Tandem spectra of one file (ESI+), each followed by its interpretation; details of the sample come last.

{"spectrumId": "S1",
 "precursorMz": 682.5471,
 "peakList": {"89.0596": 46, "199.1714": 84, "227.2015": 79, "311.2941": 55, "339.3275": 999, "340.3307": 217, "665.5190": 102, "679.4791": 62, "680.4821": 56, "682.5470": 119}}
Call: C36H76NO10+; most likely C36H72O10 as [M+NH4]+. No structure assigned. (p = 0.85). RT 7.2 min.
Structure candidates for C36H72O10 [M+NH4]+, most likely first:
  CCCCCCCCCCCCCCCCCCCC(=O)OCCOCCOCCOCCOCCOCCOCCOCCO (in silico), p=0.18
  CCCCCCCCC=CCCCCCCCCOCCOCCOCCOCCOCCOCCOCCOCCOCCO, p=0.05
  something else, p=0.77
Annotated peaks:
  199.1714 C12H23O2+
  227.2015 C14H27O2+
  339.3275 C22H43O2+
  682.5470 C36H76NO10+ precursor

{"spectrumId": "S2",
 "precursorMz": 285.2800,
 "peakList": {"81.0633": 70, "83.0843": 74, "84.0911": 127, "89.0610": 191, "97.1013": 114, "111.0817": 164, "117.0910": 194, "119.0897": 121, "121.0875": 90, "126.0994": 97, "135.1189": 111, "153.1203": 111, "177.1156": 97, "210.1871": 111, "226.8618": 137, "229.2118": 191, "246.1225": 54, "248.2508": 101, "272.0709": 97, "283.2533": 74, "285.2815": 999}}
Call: Composition C18H37O2+; not identified further. This scan alone may not settle the call. RT 7.3 min.

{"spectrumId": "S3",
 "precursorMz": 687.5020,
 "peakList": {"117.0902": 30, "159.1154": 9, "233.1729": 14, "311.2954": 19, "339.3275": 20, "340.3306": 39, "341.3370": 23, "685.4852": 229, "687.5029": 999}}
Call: Tentative composition C36H72NaO10+. This ion alone may not settle the call. RT 7.3 min.

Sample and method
Organism: Homo sapiens
Acquired on: maXis
Study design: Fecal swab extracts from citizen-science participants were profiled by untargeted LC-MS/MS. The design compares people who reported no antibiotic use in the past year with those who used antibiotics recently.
Run details: extract: 90% ethanol; method: RP C18 LC-MS/MS positive, maXis qTOF; material: feces (swab extract)
Data set: AMG 500 antibiotics 09222016
Keywords: Fecal, American Gut, antibiotic
